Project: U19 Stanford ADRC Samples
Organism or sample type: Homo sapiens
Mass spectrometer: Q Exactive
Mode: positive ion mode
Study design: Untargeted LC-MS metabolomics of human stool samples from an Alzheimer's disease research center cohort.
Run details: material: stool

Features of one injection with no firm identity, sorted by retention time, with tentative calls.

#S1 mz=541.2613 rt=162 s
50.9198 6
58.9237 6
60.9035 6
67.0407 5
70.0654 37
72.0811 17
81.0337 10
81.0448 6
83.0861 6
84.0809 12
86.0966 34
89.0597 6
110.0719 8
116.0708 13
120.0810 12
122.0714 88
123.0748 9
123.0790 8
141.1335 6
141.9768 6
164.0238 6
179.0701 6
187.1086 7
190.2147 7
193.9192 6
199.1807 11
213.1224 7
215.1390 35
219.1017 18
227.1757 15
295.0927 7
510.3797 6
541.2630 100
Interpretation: Low-mass fragments fit 122.0714 C6H8N3+, 120.0810 C8H10N+, 116.0708 C5H10NO2+, 110.0719 C5H8N3+, 89.0597 C4H9O2+, 86.0966 C5H12N+, 84.0809 C5H10N+, 83.0861 C6H11+, 81.0448 C4H5N2+, 81.0337 C5H5O+, 72.0811 C4H10N+, 70.0654 C4H8N+. Commonly read as 86.0966 (leucine or isoleucine immonium), 70.0654 (proline immonium), though other structures fit.

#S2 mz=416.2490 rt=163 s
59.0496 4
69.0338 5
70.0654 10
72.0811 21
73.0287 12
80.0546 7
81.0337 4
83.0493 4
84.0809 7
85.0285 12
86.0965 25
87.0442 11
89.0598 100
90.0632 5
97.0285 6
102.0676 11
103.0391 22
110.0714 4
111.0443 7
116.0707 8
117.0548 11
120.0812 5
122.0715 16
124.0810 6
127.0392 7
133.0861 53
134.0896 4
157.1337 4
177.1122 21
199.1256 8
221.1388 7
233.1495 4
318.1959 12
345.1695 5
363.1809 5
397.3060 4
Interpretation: Low-mass fragments fit 133.0861 C6H13O3+, 127.0392 C6H7O3+, 122.0715 C6H8N3+, 117.0548 C5H9O3+, 116.0707 C5H10NO2+, 111.0443 C6H7O2+, 103.0391 C4H7O3+, 97.0285 C5H5O2+, 89.0598 C4H9O2+, 87.0442 C4H7O2+, 86.0965 C5H12N+, 85.0285 C4H5O2+, 84.0809 C5H10N+, 73.0287 C3H5O2+, 72.0811 C4H10N+, 70.0654 C4H8N+. Commonly read as 133.0861 (polyethylene glycol unit), 89.0598 (polyethylene glycol unit), 86.0965 (leucine or isoleucine immonium), though other structures fit. Candidate ion formulas, none certain: C17H38NO10+ (84% of fragment height).

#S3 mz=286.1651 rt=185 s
70.0654 11
72.0811 6
93.0700 5 C7H9+
95.0855 7 C7H11+
97.0649 12 C6H9O+
101.0599 16 C5H9O2+
107.0493 8 C7H7O+
111.0806 9 C7H11O+
113.0598 6 C6H9O2+
123.0806 9 C8H11O+
125.0599 83 C7H9O2+
127.0755 24 C7H11O2+
129.0549 7 C6H9O3+
131.0495 12 C9H7O+
135.0807 5 C9H11O+
139.0755 13 C8H11O2+
163.1116 11 C11H15O+
181.1224 9 C11H17O2+
205.1227 10 C13H17O2+
207.0807 16
208.0839 9
209.1175 28 C12H17O3+
215.1069 7 C14H15O2+
225.0910 100
226.0944 53
233.1174 8 C14H17O3+
245.0695 8
249.1852 6
251.1278 64 C14H19O4+
252.1311 10
255.1704 11
267.1020 5
268.1050 6
269.1383 96 C14H21O5+
270.1421 13
273.0994 5
Interpretation: Ion C14H24NO5+, likely [M+NH4]+ of C14H20O5; structure open. Estimated probability 0.93.

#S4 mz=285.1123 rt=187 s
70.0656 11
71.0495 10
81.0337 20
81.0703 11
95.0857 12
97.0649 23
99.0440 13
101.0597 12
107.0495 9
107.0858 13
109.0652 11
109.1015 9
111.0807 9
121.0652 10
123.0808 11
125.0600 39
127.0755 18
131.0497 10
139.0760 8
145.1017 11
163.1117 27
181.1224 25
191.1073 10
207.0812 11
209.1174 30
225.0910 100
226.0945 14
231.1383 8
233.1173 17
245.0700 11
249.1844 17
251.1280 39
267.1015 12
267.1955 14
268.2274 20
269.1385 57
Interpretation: Losses from the precursor: H2O to 267.1015, C2H4O2 to 225.0910. Low-mass fragments fit 163.1117 C11H15O+, 145.1017 C11H13+, 139.0760 C8H11O2+, 127.0755 C7H11O2+, 125.0600 C7H9O2+, 123.0808 C8H11O+, 121.0652 C8H9O+, 111.0807 C7H11O+, 109.0652 C7H9O+, 107.0858 C8H11+, 107.0495 C7H7O+, 101.0597 C5H9O2+, 99.0440 C5H7O2+, 97.0649 C6H9O+, 95.0857 C7H11+, 81.0703 C6H9+, 81.0337 C5H5O+, 71.0495 C4H7O+, 70.0656 C4H8N+.

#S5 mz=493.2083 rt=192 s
57.0340 15 C3H5O+
67.0547 6 C5H7+
69.0702 29 C5H9+
81.0701 4 C6H9+
86.0965 5
87.0442 10 C4H7O2+
89.0598 43 C4H9O2+
95.0493 4 C6H7O+
104.1070 4
107.0495 6 C7H7O+
107.0859 5 C8H11+
109.1014 29 C8H13+
125.0966 8 C8H13O+
127.1120 65 C8H15O+
128.1152 12
133.0652 4 C9H9O+
133.0861 21 C6H13O3+
167.1044 46 C8H16NaO2+
168.1081 4
180.1023 6
184.0739 9
185.1151 74 C8H18NaO3+
186.1189 9
202.9624 55 C4H4NaO6S+
220.9727 100 C4H6NaO7S+
249.1098 55
250.1132 16
251.1255 22 C12H20NaO4+
267.1203 40
329.0674 4
331.0826 29 C12H20NaO7S+
347.0773 15 C12H20NaO8S+
349.0929 5 C12H22NaO8S+
365.0883 16 C12H22NaO9S+
396.3268 6
475.1982 6 C20H36NaO9S+
Interpretation: Ion C20H38NaO10S+, likely [M+Na]+ of C20H38O10S; structure open. Estimated probability 0.71.

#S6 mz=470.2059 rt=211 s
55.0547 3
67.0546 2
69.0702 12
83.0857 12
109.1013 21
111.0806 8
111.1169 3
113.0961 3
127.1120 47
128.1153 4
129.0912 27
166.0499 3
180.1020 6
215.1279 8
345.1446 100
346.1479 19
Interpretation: Low-mass fragments fit 129.0912 C7H13O2+, 127.1120 C8H15O+, 111.0806 C7H11O+, 109.1013 C8H13+, 83.0857 C6H11+, 69.0702 C5H9+. Candidate ion formulas, none certain: C19H36NO10S+ (87% of fragment height).

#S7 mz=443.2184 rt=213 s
83.0857 2
107.0493 30 C7H7O+
108.0526 2
108.0809 15 C7H10N+
126.0915 5 C7H12NO+
150.0915 15 C9H12NO+
151.0392 3
166.0865 4 C9H12NO2+
168.1021 100 C9H14NO2+
169.1054 10
272.1284 3
274.1438 13 C16H20NO3+
275.1479 2
275.1754 14 C16H23N2O2+
276.1788 2
293.1860 35 C16H25N2O3+
294.1894 6
Interpretation: Tentative composition C24H31N2O6+. Estimated probability 0.63.

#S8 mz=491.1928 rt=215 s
55.0547 3
69.0703 11 C5H9+
91.8916 6
95.0493 3
99.0442 4
109.1015 3
119.0857 4 C9H11+
123.0805 3
125.0965 4
133.1017 3
149.0600 2
161.1330 3
165.0889 38 C8H14NaO2+
168.1019 2
180.1026 6
183.0996 10 C8H16NaO3+
202.9626 6 C4H4NaO6S+
217.0710 5 C9H13O6+
220.9731 3
237.1100 5 C11H18NaO4+
251.1153 6
251.1269 3
265.1049 100
266.1083 11
273.2214 3
293.2100 3
323.1370 6
345.0613 32 C12H18NaO8S+
346.0651 3
363.0726 11 C12H20NaO9S+
367.1264 22
368.1307 3
393.2251 6 C20H34NaO6+
430.3326 6
431.3349 4
473.1812 3
Interpretation: Tentative composition C20H36NaO10S+. Estimated probability 0.77.

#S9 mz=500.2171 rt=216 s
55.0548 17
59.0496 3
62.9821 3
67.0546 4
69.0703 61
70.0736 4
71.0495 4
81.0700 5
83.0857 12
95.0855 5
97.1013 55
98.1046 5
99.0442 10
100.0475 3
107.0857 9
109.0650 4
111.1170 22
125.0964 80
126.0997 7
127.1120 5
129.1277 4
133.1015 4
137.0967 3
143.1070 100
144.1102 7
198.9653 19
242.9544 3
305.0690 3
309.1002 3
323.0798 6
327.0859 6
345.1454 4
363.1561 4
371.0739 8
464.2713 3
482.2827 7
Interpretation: Low-mass fragments fit 143.1070 C8H15O2+, 125.0964 C8H13O+, 111.1170 C8H15+, 107.0857 C8H11+, 99.0442 C5H7O2+, 97.1013 C7H13+, 95.0855 C7H11+, 83.0857 C6H11+, 69.0703 C5H9+, 55.0548 C4H7+.

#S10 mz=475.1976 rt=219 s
55.0547 5 C4H7+
67.0547 3
69.0702 57 C5H9+
70.0736 8
71.0496 3
81.0702 3
83.0857 5 C6H11+
89.0598 12 C4H9O2+
91.8912 2
109.1013 38 C8H13+
110.1049 3
111.1170 18 C8H15+
112.1203 5
127.1120 40 C8H15O+
128.1156 3
129.1278 3
133.0862 9 C6H13O3+
151.1098 2
167.1044 15 C8H16NaO2+
202.9624 12 C4H4NaO6S+
220.9727 28 C4H6NaO7S+
221.1149 7 C11H18NaO3+
249.1098 100 C12H18NaO4+
250.1131 11
251.1270 5
265.1051 3
329.0666 26 C12H18NaO7S+
330.0696 3
331.0817 10 C12H20NaO7S+
332.1498 4
347.0767 9 C12H20NaO8S+
349.0930 2
457.1881 3
Interpretation: Tentative composition C20H36NaO9S+. Estimated probability 0.76.

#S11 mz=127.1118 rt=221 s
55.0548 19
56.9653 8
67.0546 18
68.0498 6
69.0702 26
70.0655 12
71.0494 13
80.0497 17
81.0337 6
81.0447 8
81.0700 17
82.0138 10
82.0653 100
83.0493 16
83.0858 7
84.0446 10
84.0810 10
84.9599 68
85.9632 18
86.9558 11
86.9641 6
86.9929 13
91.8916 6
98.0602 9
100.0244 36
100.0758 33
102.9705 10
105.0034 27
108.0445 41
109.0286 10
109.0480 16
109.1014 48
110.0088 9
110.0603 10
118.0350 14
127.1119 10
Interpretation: Losses from the precursor: H2O to 109.1014, C2H6O to 81.0700, C4H8 to 71.0494. Low-mass fragments fit 109.1014 C8H13+, 84.0810 C5H10N+, 83.0858 C6H11+, 83.0493 C5H7O+, 82.0653 C5H8N+, 81.0700 C6H9+, 71.0494 C4H7O+, 70.0655 C4H8N+, 69.0702 C5H9+, 68.0498 C4H6N+, 67.0546 C5H7+, 55.0548 C4H7+.

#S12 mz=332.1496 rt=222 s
67.0546 13 C5H7+
69.0703 9 C5H9+
81.0701 19 C6H9+
83.0492 7 C5H7O+
85.0650 9 C5H9O+
93.0700 13 C7H9+
95.0857 22 C7H11+
97.0650 18 C6H9O+
99.0441 8 C5H7O2+
99.0805 9 C6H11O+
107.0856 7 C8H11+
108.0809 50 C7H10N+
109.0649 8 C7H9O+
109.1015 19 C8H13+
121.1012 6 C9H13+
123.0808 7 C8H11O+
125.0600 7 C7H9O2+
133.1015 10 C10H13+
135.1170 6 C10H15+
137.0601 49 C8H9O2+
147.1173 7 C11H15+
149.0599 98 C9H9O2+
149.0962 7 C10H13O+
149.1327 8 C11H17+
150.0633 7
155.1068 6 C9H15O2+
165.0547 85 C9H9O3+
166.0582 11
168.1021 100 C9H14NO2+
169.1055 13
173.1322 6 C13H17+
272.1280 18 C16H18NO3+
273.1240 6
277.2159 7
279.2317 7
332.1494 24 C18H22NO5+ (precursor)
Interpretation: Ion C18H22NO5+, likely [M+H]+ of C18H21NO5; structure open. Estimated probability 0.84.

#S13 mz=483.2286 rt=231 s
67.0546 5 C5H7+
69.0702 6 C5H9+
71.0494 4 C4H7O+
81.0701 4
83.0857 6 C6H11+
87.0379 2
89.0598 2
91.8906 3
95.0491 3
95.0856 4 C7H11+
99.0804 2
109.1013 45 C8H13+
114.0115 2
119.0858 3
123.0798 3
126.0914 2
127.1120 100 C8H15O+
128.1153 8
141.0915 3
141.1275 4 C9H17O+
143.1066 3
159.1173 3
216.1022 2
250.1024 14 C17H13FN+
251.1061 3
276.1181 7 C19H15FN+
285.1317 2
287.0299 2
292.1496 6 C20H19FN+
311.8284 2
315.1707 3
359.1599 7 C19H23N2O5+
380.1663 5 C23H23FNO3+
387.2989 2
440.2234 9 C26H31FNO4+
466.2027 6 C27H29FNO5+
Interpretation: Tentatively CC(C)c1c(C(N)=O)c(-c2ccccc2)c(-c2ccc(F)cc2)n1CCC(O)CC(O)CC(=O)O (C27H31FN2O5, [M+H]+). Class: Pyrroles. This scan alone may not settle the call. Estimated probability 0.56.
Structure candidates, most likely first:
0.56 CC(C)c1c(C(N)=O)c(-c2ccccc2)c(-c2ccc(F)cc2)n1CCC(O)CC(O)CC(=O)O as [M+H]+
0.03 CC(C)n1c(CCC(O)CC(O)CC(=O)O)c(-c2ccc(F)cc2)c(-c2ccccc2)c1C(N)=O as [M+H]+
0.03 CC(C)c1c(C(=O)O)c(-c2ccccc2)c(-c2ccc(F)cc2)n1CCC1CC(O)CC(=O)O1 as [M+NH4]+
0.38 other

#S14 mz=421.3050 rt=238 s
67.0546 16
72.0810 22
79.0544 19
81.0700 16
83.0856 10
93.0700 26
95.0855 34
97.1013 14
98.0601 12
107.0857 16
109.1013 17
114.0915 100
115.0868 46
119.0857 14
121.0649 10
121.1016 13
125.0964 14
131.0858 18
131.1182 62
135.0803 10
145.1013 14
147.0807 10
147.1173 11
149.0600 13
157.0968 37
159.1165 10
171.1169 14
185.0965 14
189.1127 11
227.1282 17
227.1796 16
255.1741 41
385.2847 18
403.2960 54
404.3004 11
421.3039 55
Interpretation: Losses from the precursor: 2 H2O to 385.2847. Candidate ion formulas, none certain: C24H41N2O4+ (88% of fragment height). If right, neutral C24H40N2O4, [M+H]+. If C24H41N2O4+: peaks explained: 403.2960 C24H39N2O3+, 385.2847 C24H37N2O2+, 227.1796 C17H23+, 227.1282 C12H19O4+, 189.1127 C9H17O4+, 185.0965 C13H13O+, 171.1169 C13H15+, 159.1165 C12H15+, 157.0968 C7H13N2O2+, 149.0600 C9H9O2+, 147.1173 C11H15+, 147.0807 C10H11O+, 145.1013 C11H13+, 135.0803 C9H11O+, 131.1182 C6H15N2O+, 131.0858 C10H11+, 125.0964 C8H13O+, 121.1016 C9H13+, 121.0649 C8H9O+, 119.0857 C9H11+, 115.0868 C5H11N2O+, 114.0915 C6H12NO+, 109.1013 C8H13+, 107.0857 C8H11+, 98.0601 C5H8NO+, 97.1013 C7H13+, 95.0855 C7H11+, 93.0700 C7H9+, 83.0856 C6H11+, 81.0700 C6H9+, 79.0544 C6H7+, 72.0810 C4H10N+, 67.0546 C5H7+. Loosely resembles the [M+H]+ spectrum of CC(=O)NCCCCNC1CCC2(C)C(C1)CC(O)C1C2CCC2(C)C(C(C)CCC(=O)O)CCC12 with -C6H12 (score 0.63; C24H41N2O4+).

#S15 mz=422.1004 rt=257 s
69.0702 2
81.0701 3
114.0917 6 C6H12NO+
115.0867 3
130.0655 7 C9H8N+
131.1184 6
157.0972 2
168.1023 2
229.1951 2
233.1145 3
257.1904 4
258.0318 13 C14H9ClNO2+
286.0267 100 C15H9ClNO3+
287.0300 15
288.0235 14
299.1397 4
314.0581 2
318.0529 27 C16H13ClNO4+
319.0559 4
320.0502 3
346.0838 9 C18H17ClNO4+ from *Cc1nc(C)c(C(=O)OC)c(-c2ccccc2Cl)c1C(=O)OCC
376.0592 7 C18H15ClNO6+
405.3110 5
422.1003 15 C20H21ClNO7+ (precursor)
Interpretation: Likely O-Des[2-aminoethyl]-O-carboxymethyl dehydroamlodipine, CCOC(=O)c1c(COCC(=O)O)nc(C)c(C(=O)OC)c1-c1ccccc1Cl (C20H20ClNO7, [M+H]+). Class: Benzene and substituted derivatives. Estimated probability 0.89.
Structure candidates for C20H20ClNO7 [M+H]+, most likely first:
0.89 O-Des[2-aminoethyl]-O-carboxymethyl dehydroamlodipine, CCOC(=O)c1c(COCC(=O)O)nc(C)c(C(=O)OC)c1-c1ccccc1Cl
0.11 other

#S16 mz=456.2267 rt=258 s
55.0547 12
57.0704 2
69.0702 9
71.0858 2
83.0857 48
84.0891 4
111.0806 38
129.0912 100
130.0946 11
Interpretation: Low-mass fragments fit 129.0912 C7H13O2+, 111.0806 C7H11O+, 83.0857 C6H11+, 69.0702 C5H9+, 55.0547 C4H7+. Candidate ion formulas, none certain: C19H38NO9S+ (75% of fragment height).
